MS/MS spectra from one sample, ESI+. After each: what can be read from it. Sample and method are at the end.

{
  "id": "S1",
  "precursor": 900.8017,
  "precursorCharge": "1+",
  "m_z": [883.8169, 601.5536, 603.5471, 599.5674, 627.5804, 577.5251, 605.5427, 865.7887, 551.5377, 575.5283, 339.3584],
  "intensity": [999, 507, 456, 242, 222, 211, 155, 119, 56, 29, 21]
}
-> Tentative composition C57H106NO6+. Observed at 27.9 min.

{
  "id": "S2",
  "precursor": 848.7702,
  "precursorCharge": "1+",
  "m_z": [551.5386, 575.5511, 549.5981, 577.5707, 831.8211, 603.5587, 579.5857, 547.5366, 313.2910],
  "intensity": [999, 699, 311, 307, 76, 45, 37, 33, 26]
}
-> Ion formula C53H102NO6+; adduct and structure open. A better scan would help confirm this. Observed at 27.9 min.

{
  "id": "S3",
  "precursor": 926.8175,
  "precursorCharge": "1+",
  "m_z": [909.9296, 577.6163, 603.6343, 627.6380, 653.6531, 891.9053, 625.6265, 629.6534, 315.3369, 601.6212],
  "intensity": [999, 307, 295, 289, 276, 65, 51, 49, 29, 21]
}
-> Tentative composition C59H108NO6+. Observed at 28.0 min.

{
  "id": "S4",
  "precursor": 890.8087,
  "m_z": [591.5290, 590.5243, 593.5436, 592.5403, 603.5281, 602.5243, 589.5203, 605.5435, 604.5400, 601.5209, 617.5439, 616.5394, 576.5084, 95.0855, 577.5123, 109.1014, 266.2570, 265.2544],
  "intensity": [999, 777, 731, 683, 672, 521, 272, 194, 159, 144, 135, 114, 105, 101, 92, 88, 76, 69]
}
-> Tentative composition C56H106NO6+. The selected precursor is its M+2 isotope peak. Observed at 28.0 min.

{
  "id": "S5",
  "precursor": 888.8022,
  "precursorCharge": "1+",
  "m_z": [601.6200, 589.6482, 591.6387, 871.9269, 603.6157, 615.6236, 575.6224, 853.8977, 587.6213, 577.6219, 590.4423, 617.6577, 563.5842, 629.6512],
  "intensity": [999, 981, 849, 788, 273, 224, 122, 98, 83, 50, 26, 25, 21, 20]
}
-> Tentative composition C56H106NO6+. Observed at 28.0 min.

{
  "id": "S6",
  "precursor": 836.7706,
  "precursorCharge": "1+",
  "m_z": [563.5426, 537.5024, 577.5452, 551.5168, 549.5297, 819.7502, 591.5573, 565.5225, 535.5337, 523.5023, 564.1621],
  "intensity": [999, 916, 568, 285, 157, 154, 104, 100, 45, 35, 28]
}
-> Tentative composition C52H102NO6+. Estimated probability 0.70. Observed at 28.0 min.
Peaks: 565.5225 = C36H69O4+; 563.5426 = C37H71O3+

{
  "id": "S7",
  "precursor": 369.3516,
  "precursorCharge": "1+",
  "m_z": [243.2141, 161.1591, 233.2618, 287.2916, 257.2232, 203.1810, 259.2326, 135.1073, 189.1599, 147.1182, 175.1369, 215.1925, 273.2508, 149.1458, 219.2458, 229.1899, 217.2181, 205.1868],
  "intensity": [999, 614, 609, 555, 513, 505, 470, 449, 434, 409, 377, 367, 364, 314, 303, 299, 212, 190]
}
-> Tentative composition C27H45+. A better scan would help confirm this. Much of the strong signal is not assigned to this ion. Observed at 28.0 min.

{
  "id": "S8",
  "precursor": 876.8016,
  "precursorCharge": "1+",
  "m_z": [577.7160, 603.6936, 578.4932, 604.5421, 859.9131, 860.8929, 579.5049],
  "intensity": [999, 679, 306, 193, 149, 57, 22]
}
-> Tentative composition C55H106NO6+. Observed at 28.1 min.

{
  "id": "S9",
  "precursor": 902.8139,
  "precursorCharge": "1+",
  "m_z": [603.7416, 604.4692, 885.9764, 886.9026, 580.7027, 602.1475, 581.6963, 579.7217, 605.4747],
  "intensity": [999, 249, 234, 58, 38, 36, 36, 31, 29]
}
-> Tentative composition C57H108NO6+. A better scan would help confirm this. Observed at 28.1 min.

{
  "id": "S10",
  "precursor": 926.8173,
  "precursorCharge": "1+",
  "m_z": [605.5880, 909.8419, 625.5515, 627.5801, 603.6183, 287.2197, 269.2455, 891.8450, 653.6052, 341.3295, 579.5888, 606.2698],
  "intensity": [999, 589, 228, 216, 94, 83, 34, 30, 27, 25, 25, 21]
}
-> Ion formula C59H108NO6+; adduct and structure open. Class: Glycerolipids. A better scan would help confirm this. Estimated probability 0.98. Observed at 28.1 min.
Peaks: 605.5880 = C40H77O3+

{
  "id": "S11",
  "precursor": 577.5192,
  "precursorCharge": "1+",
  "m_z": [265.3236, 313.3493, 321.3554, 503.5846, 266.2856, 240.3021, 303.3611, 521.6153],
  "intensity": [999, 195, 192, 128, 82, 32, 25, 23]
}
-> Ion formula C37H69O4+; adduct and structure open. A better scan would help confirm this. Observed at 28.1 min.

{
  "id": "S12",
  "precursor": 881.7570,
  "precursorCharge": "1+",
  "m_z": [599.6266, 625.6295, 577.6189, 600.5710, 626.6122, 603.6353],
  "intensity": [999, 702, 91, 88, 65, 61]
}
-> Ion formula C55H102NaO6+; adduct and structure open. A better scan would help confirm this. Observed at 28.1 min.

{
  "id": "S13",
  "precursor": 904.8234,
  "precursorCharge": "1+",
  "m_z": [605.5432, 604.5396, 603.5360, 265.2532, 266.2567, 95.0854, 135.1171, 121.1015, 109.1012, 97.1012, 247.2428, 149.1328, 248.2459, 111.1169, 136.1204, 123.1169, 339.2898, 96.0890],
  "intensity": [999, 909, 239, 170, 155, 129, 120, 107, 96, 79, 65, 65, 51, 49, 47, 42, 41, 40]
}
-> Ion formula C57H108NO6+; adduct and structure open. The selected precursor is its M+2 isotope peak. Observed at 28.1 min.

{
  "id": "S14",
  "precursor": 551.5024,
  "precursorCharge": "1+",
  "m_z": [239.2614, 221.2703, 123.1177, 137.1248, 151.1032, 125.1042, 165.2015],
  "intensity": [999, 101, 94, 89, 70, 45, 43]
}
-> Ion formula C35H67O4+; adduct and structure open. A better scan would help confirm this. Observed at 28.2 min.

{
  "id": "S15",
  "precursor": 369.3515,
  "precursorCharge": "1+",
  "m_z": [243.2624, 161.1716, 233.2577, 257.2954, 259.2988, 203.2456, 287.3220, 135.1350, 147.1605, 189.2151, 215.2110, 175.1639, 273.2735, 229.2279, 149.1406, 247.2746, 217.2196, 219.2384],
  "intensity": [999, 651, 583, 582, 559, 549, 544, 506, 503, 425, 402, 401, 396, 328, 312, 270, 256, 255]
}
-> Ion formula C27H45+; adduct and structure open. A better scan would help confirm this. Much of the strong signal is not assigned to this ion. Observed at 28.2 min.

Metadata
Organism: Homo sapiens
Mass spectrometer: LTQ Velos ETD
Study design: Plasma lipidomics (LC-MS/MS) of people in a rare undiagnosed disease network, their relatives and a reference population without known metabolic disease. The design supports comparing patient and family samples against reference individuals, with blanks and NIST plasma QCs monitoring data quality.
Method: LC-MS/MS lipidomics positive mode
Material: blood plasma
Clinical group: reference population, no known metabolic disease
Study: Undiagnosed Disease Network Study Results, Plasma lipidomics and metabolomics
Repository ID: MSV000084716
